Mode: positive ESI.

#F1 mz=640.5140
(81.0701, 18) C6H9+, (85.0289, 10) C4H5O2+, (93.0702, 11) C7H9+
(95.0858, 15) C7H11+, (109.1012, 10) C8H13+, (121.1017, 11) C9H13+
(374.3786, 10) C26H48N+, (392.3900, 100) C26H50NO+, (410.3517, 8)
(410.4002, 90) C26H52NO2+, (434.4033, 8), (554.4447, 9) C32H60NO6+ (loss of C5H10O)
(572.4531, 27) C32H62NO7+ (loss of C5H8), (640.5159, 28) precursor
Annotation?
Tentative composition C37H70NO7+. Retention time: 8.8 min.

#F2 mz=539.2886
(81.0701, 50) C6H9+, (83.0858, 46) C6H11+, (85.0286, 34) C4H5O2+
(85.1014, 46) C6H13+, (95.0857, 68) C7H11+, (109.0286, 71) C6H5O2+
(109.1014, 42) C8H13+, (111.0443, 67) C6H7O2+, (127.0392, 53) C6H7O3+
(132.9957, 35) C4H5O3S+, (191.0012, 59) C6H7O5S+, (239.2373, 100) C16H31O+
(313.2741, 77) C19H37O3+, (539.2897, 92) precursor
What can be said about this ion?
Tentative composition C25H47O10S+. This ion alone may not settle the call. Retention time: 8.8 min.

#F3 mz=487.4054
(81.0702, 12) C6H9+, (91.9024, 1), (95.0858, 4) C7H11+
(137.1325, 1), (147.0919, 100) C9H11N2+, (283.2171, 9) C19H27N2+
(351.2797, 6) C24H35N2+, (487.4055, 36) precursor
Best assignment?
Likely formula C34H51N2 ([M]+, ion C34H51N2+). Retention time: 8.8 min.
Structure candidates for C34H51N2 [M]+, most likely first: CC(C)=CCCC(C)=CCCC(C)=CCn1c[n+](CC=C(C)CCC=C(C)C)c2cc(C)c(C)cc21 (in silico): 15% | none of these: 85%

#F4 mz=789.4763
(95.0856, 3), (195.0029, 6), (249.0032, 3)
(279.2332, 3), (285.2418, 3), (325.2358, 8) C17H34NaO4+
(335.2565, 3), (353.2671, 7) C19H38NaO4+, (505.0079, 3)
(551.2515, 4), (563.4655, 100), (579.2836, 4)
(617.5165, 10) C36H73O5S+, (789.4717, 11) precursor
Identity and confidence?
Tentatively the lipid SQDG 30:0 (C39H74O12S, [M+Na]+). Retention time: 8.8 min.

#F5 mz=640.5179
(81.0704, 14) C6H9+, (83.0858, 7) C6H11+, (85.0286, 13) C4H5O2+
(91.9035, 7), (93.0701, 9) C7H9+, (95.0861, 19) C7H11+
(97.0283, 8) C5H5O2+, (121.1013, 10) C9H13+, (374.3770, 8) C26H48N+
(392.3893, 93) C26H50NO+, (410.4001, 100) C26H52NO2+, (554.4434, 10) C32H60NO6+ (loss of C5H10O)
(572.4528, 25) C32H62NO7+ (loss of C5H8), (640.5099, 18) precursor
Best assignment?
Tentative composition C37H70NO7+. Retention time: 8.8 min.

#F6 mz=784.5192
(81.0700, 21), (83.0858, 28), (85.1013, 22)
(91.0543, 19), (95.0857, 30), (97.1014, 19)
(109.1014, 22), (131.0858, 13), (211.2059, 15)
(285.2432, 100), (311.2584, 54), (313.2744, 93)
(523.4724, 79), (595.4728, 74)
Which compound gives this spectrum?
By mass alone: 131.0858 C10H11+, 109.1014 C8H13+, 97.1014 C7H13+, 95.0857 C7H11+, 91.0543 C7H7+, 85.1013 C6H13+, 83.0858 C6H11+, 81.0700 C6H9+. Possible markers: 91.0543 (benzyl or tropylium). No confident formula. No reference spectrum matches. Retention time: 8.9 min.

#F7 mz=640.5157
(81.0701, 19) C6H9+, (85.0287, 13) C4H5O2+, (93.0700, 14) C7H9+
(95.0857, 15) C7H11+, (109.1013, 10) C8H13+, (111.0804, 8) C7H11O+
(121.1016, 13) C9H13+, (135.1170, 8) C10H15+, (374.3769, 7)
(392.3893, 86) C26H50NO+, (410.3997, 100) C26H52NO2+, (434.4013, 9) C28H52NO2+
(572.4510, 28) C32H62NO7+ (loss of C5H8), (640.5145, 25) precursor
Which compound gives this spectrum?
Tentative composition C37H70NO7+. Retention time: 8.9 min.

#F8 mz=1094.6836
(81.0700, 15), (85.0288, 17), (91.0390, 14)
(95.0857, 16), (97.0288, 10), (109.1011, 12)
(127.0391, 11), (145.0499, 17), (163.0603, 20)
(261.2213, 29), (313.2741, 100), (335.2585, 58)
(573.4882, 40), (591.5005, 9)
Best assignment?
By mass alone: 145.0499 C6H9O4+, 127.0391 C6H7O3+, 109.1011 C8H13+, 97.0288 C5H5O2+, 95.0857 C7H11+, 91.0390 C3H7O3+, 85.0288 C4H5O2+, 81.0700 C6H9+. No confident formula. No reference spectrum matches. Retention time: 9.0 min.

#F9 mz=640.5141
(81.0702, 17) C6H9+, (85.0288, 12) C4H5O2+, (91.9063, 7)
(95.0857, 18) C7H11+, (109.1015, 9) C8H13+, (121.1013, 7) C9H13+
(392.3893, 77) C26H50NO+, (410.4002, 100) C26H52NO2+, (434.4001, 8) C28H52NO2+
(447.3491, 8), (452.4101, 8) C28H54NO3+, (554.4373, 9)
(572.4544, 20) C32H62NO7+ (loss of C5H8), (640.5157, 48) precursor
What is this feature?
Tentative composition C37H70NO7+. Retention time: 9.0 min.

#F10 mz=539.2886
(81.0702, 44) C6H9+, (83.0858, 36) C6H11+, (85.0286, 33) C4H5O2+
(85.1014, 35) C6H13+, (95.0857, 62) C7H11+, (109.0286, 62) C6H5O2+
(109.1013, 41) C8H13+, (111.0442, 57) C6H7O2+, (127.0391, 44) C6H7O3+
(132.9957, 30) C4H5O3S+, (191.0011, 48) C6H7O5S+, (239.2374, 100) C16H31O+
(313.2741, 76) C19H37O3+, (539.2891, 80) precursor
Annotation?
Tentative composition C25H47O10S+. This ion alone may not settle the call. Retention time: 9.0 min.

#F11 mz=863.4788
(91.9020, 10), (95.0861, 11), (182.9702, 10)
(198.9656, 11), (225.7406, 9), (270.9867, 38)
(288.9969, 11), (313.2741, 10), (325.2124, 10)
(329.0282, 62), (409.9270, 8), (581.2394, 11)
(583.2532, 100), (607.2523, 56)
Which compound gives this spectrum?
By mass alone: 95.0861 C7H11+. No confident formula. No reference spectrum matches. Retention time: 9.0 min.

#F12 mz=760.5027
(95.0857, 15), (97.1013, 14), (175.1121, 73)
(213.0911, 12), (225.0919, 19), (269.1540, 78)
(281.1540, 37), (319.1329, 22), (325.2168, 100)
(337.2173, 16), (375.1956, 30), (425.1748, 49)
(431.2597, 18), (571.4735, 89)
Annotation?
By mass alone: 97.1013 C7H13+, 95.0857 C7H11+. No confident formula. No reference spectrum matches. Retention time: 9.0 min.

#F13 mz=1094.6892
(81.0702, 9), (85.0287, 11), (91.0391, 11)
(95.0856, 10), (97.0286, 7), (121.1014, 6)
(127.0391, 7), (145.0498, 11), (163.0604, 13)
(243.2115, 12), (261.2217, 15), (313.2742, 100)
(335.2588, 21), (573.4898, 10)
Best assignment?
By mass alone: 163.0604 C6H11O5+, 145.0498 C6H9O4+, 127.0391 C6H7O3+, 121.1014 C9H13+, 97.0286 C5H5O2+, 95.0856 C7H11+, 91.0391 C3H7O3+, 85.0287 C4H5O2+, 81.0702 C6H9+. No confident formula. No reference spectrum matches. Retention time: 9.1 min.

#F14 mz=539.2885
(81.0703, 45) C6H9+, (83.0858, 40) C6H11+, (85.0286, 35) C4H5O2+
(85.1014, 39) C6H13+, (95.0857, 73) C7H11+, (109.0287, 75) C6H5O2+
(109.1013, 46) C8H13+, (111.0443, 65) C6H7O2+, (127.0392, 49) C6H7O3+
(132.9956, 31) C4H5O3S+, (191.0012, 54) C6H7O5S+, (239.2373, 95) C16H31O+
(313.2746, 80) C19H37O3+, (539.2896, 100) precursor
Best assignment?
Tentative composition C25H47O10S+. This ion alone may not settle the call. Retention time: 9.1 min.

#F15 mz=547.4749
(79.0546, 12) C6H7+, (81.0702, 52) C6H9+, (83.0860, 28) C6H11+
(93.0701, 16) C7H9+, (95.0856, 50) C7H11+, (97.1013, 24) C7H13+
(107.0857, 12) C8H11+, (109.1014, 27) C8H13+, (121.1014, 25) C9H13+
(123.1169, 16) C9H15+, (135.1171, 18) C10H15+, (149.1322, 11) C11H17+
(237.2222, 18) C16H29O+, (547.4736, 100) precursor
What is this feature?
Tentative composition C35H63O4+. Retention time: 9.2 min.

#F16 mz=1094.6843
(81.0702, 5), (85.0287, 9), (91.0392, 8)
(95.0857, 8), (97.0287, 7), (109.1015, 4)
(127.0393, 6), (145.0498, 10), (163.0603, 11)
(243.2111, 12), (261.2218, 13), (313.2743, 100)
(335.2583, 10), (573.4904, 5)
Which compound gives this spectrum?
By mass alone: 127.0393 C6H7O3+, 97.0287 C5H5O2+, 95.0857 C7H11+, 91.0392 C3H7O3+, 85.0287 C4H5O2+, 81.0702 C6H9+. No confident formula. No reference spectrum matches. Retention time: 9.2 min.

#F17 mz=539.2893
(81.0701, 52) C6H9+, (83.0858, 37) C6H11+, (85.0287, 32) C4H5O2+
(85.1014, 45) C6H13+, (95.0857, 85) C7H11+, (109.0286, 76) C6H5O2+
(109.1014, 47) C8H13+, (111.0443, 77) C6H7O2+, (127.0392, 51) C6H7O3+
(132.9956, 43) C4H5O3S+, (191.0013, 54) C6H7O5S+, (239.2373, 96) C16H31O+
(313.2745, 87) C19H37O3+, (539.2895, 100) precursor
What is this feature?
Tentative composition C25H47O10S+. This ion alone may not settle the call. Retention time: 9.2 min.

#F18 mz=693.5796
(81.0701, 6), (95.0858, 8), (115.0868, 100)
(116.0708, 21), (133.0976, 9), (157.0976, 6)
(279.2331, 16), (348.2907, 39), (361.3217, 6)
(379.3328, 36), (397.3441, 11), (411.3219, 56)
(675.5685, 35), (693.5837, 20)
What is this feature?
Neutral losses: H2O to 675.5685. Tentative formulas, best first: C41H77N2O6+ (92% of fragment height). If right, neutral C41H76N2O6, [M+H]+. Assuming C41H77N2O6+: assigned ions: 675.5685 C41H75N2O5+, 411.3219 C23H43N2O4+, 397.3441 C23H45N2O3+, 379.3328 C23H43N2O2+, 361.3217 C23H41N2O+, 348.2907 C22H38NO2+, 279.2331 C18H31O2+, 157.0976 C7H13N2O2+, 133.0976 C5H13N2O2+, 116.0708 C5H10NO2+, 115.0868 C5H11N2O+, 95.0858 C7H11+, 81.0701 C6H9+. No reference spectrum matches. Retention time: 9.2 min.

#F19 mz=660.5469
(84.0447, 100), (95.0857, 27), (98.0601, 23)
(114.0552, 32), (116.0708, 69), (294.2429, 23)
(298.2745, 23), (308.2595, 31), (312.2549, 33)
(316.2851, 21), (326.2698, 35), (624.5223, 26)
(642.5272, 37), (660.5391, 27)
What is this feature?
By mass alone: 116.0708 C5H10NO2+, 114.0552 C5H8NO2+, 98.0601 C5H8NO+, 95.0857 C7H11+, 84.0447 C4H6NO+. Possible markers: 84.0447 (glutamate or glutamine fragment). No confident formula. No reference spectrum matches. Retention time: 9.2 min.

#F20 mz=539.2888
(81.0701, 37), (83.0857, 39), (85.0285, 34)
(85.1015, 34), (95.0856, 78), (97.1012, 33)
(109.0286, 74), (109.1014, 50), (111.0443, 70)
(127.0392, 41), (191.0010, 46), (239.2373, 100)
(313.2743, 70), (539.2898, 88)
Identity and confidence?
By mass alone: 127.0392 C6H7O3+, 111.0443 C6H7O2+, 109.1014 C8H13+, 109.0286 C6H5O2+, 97.1012 C7H13+, 95.0856 C7H11+, 85.1015 C6H13+, 85.0285 C4H5O2+, 83.0857 C6H11+, 81.0701 C6H9+. Tentative formulas, best first: C25H47O10S+ (100% of fragment height). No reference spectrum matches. Retention time: 9.3 min.

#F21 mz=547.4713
(79.0543, 15) C6H7+, (81.0702, 52) C6H9+, (83.0857, 31) C6H11+
(85.1014, 18) C6H13+, (93.0699, 18) C7H9+, (95.0856, 66) C7H11+
(97.1013, 15) C7H13+, (107.0860, 8) C8H11+, (109.1014, 27) C8H13+
(111.1168, 8) C8H15+, (121.1014, 23) C9H13+, (123.1172, 11) C9H15+
(135.1172, 17) C10H15+, (547.4728, 100) precursor
Best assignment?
Tentative composition C35H63O4+. Retention time: 9.3 min.

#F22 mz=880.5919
(81.0700, 17) C6H9+, (95.0858, 20) C7H11+, (165.1272, 16) C11H17O+
(183.1169, 10) C14H15+, (189.1273, 9) C13H17O+, (191.1431, 14) C13H19O+
(201.1281, 11) C14H17O+, (285.2428, 16) C17H33O3+, (287.2005, 44) C19H27O2+
(325.2175, 12) C22H29O2+, (341.3052, 44) C21H41O3+, (343.2272, 58) C22H31O3+
(521.4569, 15) C33H61O4+, (627.4971, 100) C33H72O8P+
Which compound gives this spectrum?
Likely formula C45H83O13P ([M+NH4]+, ion C45H87NO13P+). Likely class: Glycerophospholipids. Retention time: 9.3 min.

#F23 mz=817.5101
(149.0209, 1), (230.9935, 2), (249.0048, 2)
(313.2745, 4), (335.2566, 2), (341.0518, 2)
(353.2667, 17) C19H38NaO4+, (579.2811, 10) C25H48NaO11S+, (591.4960, 100)
(633.5068, 2), (817.5102, 10) precursor
Identity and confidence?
Tentatively the lipid SQDG 32:0 (C41H78O12S, [M+Na]+). Retention time: 9.4 min.

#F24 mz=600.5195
(84.0446, 10) C4H6NO+, (95.0855, 10) C7H11+, (98.0603, 10) C5H8NO+
(102.0553, 15) C4H8NO2+, (110.0602, 13) C6H8NO+, (112.0758, 12) C6H10NO+
(114.0551, 32) C5H8NO2+, (278.2482, 10) C18H32NO+, (292.2642, 37) C19H34NO+
(296.2576, 28) C18H34NO2+, (310.2744, 100) C19H36NO2+, (338.3062, 20) C21H40NO2+
(564.4993, 64) C35H66NO4+ (loss of 2 H2O), (582.5101, 50) C35H68NO5+ (loss of H2O)
Best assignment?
Tentatively the lipid Cer 35:1;O5 (C35H69NO6, [M+H]+). Retention time: 9.5 min.

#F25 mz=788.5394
(81.0702, 31) C6H9+, (83.0858, 7) C6H11+, (91.0543, 7) C7H7+
(91.9058, 8), (93.0700, 13) C7H9+, (95.0859, 28) C7H11+
(107.0856, 9) C8H11+, (109.1014, 14) C8H13+, (121.1015, 13) C9H13+
(123.1168, 6) C9H15+, (133.1017, 6) C10H13+, (573.4893, 25) C37H65O4+
(592.4409, 5), (599.5044, 100) C39H67O4+
Identity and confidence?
Likely formula C42H75O10P ([M+NH4]+, ion C42H79NO10P+). Likely class: Glycerophospholipids. Retention time: 9.5 min.

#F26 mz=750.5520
(81.0702, 18) C6H9+, (83.0857, 12) C6H11+, (84.0558, 7)
(93.0699, 6) C7H9+, (95.0856, 17) C7H11+, (97.1015, 10) C7H13+
(109.1012, 7) C8H13+, (121.1016, 7) C9H13+, (123.1170, 5) C9H15+
(135.1169, 9) C10H15+, (204.0980, 31), (534.4645, 6)
(561.4893, 100) C36H65O4+, (657.5049, 5) C39H70NaO6+ (loss of C2H7NO3)
Annotation?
Tentative composition C41H77NNaO9+. This ion alone may not settle the call. Retention time: 9.5 min.

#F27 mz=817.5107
(91.9044, 3), (95.0860, 1), (230.9943, 2)
(313.2741, 4), (337.3936, 1), (353.2657, 15) C19H38NaO4+
(516.6511, 1), (579.2817, 11), (591.4965, 100)
(817.5106, 8) precursor
Best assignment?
Tentatively the lipid SQDG 32:0 (C41H78O12S, [M+Na]+). Retention time: 9.6 min.

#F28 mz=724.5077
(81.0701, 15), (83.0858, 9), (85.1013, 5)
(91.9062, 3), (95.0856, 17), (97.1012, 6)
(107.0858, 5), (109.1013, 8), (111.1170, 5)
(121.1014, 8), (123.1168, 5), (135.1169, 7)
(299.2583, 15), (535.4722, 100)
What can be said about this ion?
By mass alone: 135.1169 C10H15+, 123.1168 C9H15+, 121.1014 C9H13+, 109.1013 C8H13+, 107.0858 C8H11+, 97.1012 C7H13+, 95.0856 C7H11+, 85.1013 C6H13+, 83.0858 C6H11+, 81.0701 C6H9+. No confident formula. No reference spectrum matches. Retention time: 9.6 min.

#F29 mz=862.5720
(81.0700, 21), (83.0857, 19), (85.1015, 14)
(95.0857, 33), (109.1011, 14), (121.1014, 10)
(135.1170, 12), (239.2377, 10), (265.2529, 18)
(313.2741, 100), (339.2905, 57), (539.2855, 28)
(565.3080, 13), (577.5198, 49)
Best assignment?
By mass alone: 135.1170 C10H15+, 121.1014 C9H13+, 109.1011 C8H13+, 95.0857 C7H11+, 85.1015 C6H13+, 83.0857 C6H11+, 81.0700 C6H9+. No confident formula. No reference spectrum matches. Retention time: 9.6 min.

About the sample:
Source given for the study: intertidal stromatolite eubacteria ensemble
Instrument: Q Exactive
Preparation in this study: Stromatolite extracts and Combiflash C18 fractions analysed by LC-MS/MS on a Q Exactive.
Setting: intertidal pool
Dataset: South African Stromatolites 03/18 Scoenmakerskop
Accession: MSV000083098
